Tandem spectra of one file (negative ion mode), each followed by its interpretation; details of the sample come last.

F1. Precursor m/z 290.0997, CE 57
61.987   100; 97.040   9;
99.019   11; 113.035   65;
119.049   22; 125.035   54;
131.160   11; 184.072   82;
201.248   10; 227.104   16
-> Small ions: 97.040 C4H5N2O-. Ranked ion formulas (unconfirmed): C10H16N3O7- (89% of fragment height). Observed at 1.9 min.

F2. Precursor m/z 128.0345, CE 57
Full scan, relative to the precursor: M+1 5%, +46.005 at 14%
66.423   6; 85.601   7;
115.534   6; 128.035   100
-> Ion formula C5H6NO3-; adduct and structure open. This scan alone may not settle the call. Observed at 1.9 min.

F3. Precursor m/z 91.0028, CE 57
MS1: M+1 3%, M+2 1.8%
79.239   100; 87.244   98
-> Likely inorganic or metal-containing ion. This scan alone may not settle the call. Observed at 1.9 min.

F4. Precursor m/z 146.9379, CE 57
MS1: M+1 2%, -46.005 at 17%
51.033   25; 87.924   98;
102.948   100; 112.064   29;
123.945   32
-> Reads as iron adduct ion (FeC2H3O4-). Observed at 1.9 min.

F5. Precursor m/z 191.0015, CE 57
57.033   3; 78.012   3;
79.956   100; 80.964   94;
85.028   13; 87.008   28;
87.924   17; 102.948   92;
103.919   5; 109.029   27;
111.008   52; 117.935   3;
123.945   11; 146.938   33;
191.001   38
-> Best ion formula, uncertain: C6H7O5S-. The spectrum may be mixed. Observed at 1.9 min.
Peak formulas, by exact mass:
80.964 = HO3S-
85.028 = C4H5O2-
87.008 = C3H3O3-
109.029 = C6H5O2- (H2O3S lost)
111.008 = C5H3O3- (CH4O2S lost)
191.001 = C6H7O5S- (precursor)

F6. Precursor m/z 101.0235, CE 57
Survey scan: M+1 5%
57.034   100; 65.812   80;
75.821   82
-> Ion formula C4H5O3-; adduct and structure open. This scan alone may not settle the call. Observed at 1.9 min.

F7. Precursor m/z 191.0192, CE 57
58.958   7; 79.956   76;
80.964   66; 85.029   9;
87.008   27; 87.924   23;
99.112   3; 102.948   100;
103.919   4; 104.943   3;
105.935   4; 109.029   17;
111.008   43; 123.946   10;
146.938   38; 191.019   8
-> Ion formula C6H7O7-; adduct and structure open. Much of the strong signal is not assigned to this ion. The spectrum may be mixed. Observed at 1.9 min.

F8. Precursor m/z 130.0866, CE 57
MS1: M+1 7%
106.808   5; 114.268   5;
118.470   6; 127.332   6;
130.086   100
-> Best ion formula, uncertain: C6H12NO2-. This scan alone may not settle the call. Observed at 1.9 min.

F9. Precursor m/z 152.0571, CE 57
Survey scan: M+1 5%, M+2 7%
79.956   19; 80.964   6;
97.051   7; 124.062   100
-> Best ion formula, uncertain: C5H6N5O-. Observed at 1.9 min.

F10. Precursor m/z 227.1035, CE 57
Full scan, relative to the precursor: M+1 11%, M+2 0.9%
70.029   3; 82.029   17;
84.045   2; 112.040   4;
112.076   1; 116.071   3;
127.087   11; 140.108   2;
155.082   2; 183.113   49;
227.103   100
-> [M-H]- of C10H16N2O4; probably Pyroglutamylvaline, CC(C)C(NC(=O)C1CCC(=O)N1)C(=O)O or a near isomer. Class: Carboxylic acids and derivatives. Observed at 1.9 min.
Ranked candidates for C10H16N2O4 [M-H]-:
Pyroglutamylvaline, CC(C)C(NC(=O)C1CCC(=O)N1)C(=O)O 85%
2-[(5-oxopyrrolidine-2-carbonyl)amino]pentanoic acid, CCCC(NC(=O)C1CCC(=O)N1)C(=O)O 4%
not listed 11%
Peak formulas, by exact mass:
70.029 = C3H4NO-
82.029 = C4H4NO-
84.045 = C4H6NO-
112.040 = C5H6NO2-
116.071 = C5H10NO2-
127.087 = C6H11N2O-
183.113 = C9H15N2O2- (CO2 lost)
227.103 = C10H15N2O4- (precursor)

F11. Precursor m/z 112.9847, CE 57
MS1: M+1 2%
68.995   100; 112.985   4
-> Likely Trifluoroacetic acid, O=C(O)C(F)(F)F (C2HF3O2, [M-H]-). Class: Carboxylic acids and derivatives. This scan alone may not settle the call. Observed at 1.9 min.
Ranked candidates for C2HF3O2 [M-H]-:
Trifluoroacetic acid, O=C(O)C(F)(F)F 77%
not listed 23%
Peak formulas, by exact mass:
68.995 = CF3- (CO2 lost)
112.985 = C2F3O2- (precursor)

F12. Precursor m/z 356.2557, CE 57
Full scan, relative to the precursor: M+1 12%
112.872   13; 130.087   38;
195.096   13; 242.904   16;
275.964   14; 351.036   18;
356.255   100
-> Ion formula C18H34N3O4-; adduct and structure open. This scan alone may not settle the call. Observed at 1.9 min.

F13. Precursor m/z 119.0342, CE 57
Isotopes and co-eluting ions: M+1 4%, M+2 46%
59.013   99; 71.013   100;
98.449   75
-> Ion formula C4H7O4-; adduct and structure open. Observed at 1.9 min.
Peak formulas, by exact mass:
59.013 = C2H3O2- (C2H4O2 lost)
71.013 = C3H3O2- (CH4O2 lost)

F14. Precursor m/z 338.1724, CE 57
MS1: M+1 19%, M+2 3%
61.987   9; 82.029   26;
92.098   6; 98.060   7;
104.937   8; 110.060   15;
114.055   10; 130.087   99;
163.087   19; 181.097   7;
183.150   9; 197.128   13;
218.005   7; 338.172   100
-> C16H24N3O5-; most likely C16H25N3O5 as [M-H]-. No structure assigned. Observed at 1.9 min.
Ranked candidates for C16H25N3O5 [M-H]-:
CCC(C)C(NC(=O)C1CCCN1C(=O)C1CCC(=O)N1)C(=O)O (in silico) 8%
CC(C)CC(NC(=O)C1CCCN1C(=O)C1CCC(=O)N1)C(=O)O (in silico) 4%
not listed 88%
Peak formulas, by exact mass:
82.029 = C4H4NO-
98.060 = C5H8NO-
110.060 = C6H8NO-
114.055 = C5H8NO2-
130.087 = C6H12NO2-
163.087 = C9H11N2O-
181.097 = C9H13N2O2-
183.150 = C10H19N2O-
197.128 = C10H17N2O2-
338.172 = C16H24N3O5- (precursor)

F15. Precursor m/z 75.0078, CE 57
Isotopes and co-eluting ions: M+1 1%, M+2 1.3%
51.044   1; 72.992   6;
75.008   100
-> Ion formula C2H3O3-; adduct and structure open. This scan alone may not settle the call. Observed at 1.9 min.

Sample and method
MS platform: Thermo Q Exactive HF hybrid Orbitrap
Sample metadata: treatment: vehicle (DMSO); dose: 20 µM; medium: Brain Heart Infusion; run type: medium control; material: bacterial growth medium; factor: DMSO1
Title: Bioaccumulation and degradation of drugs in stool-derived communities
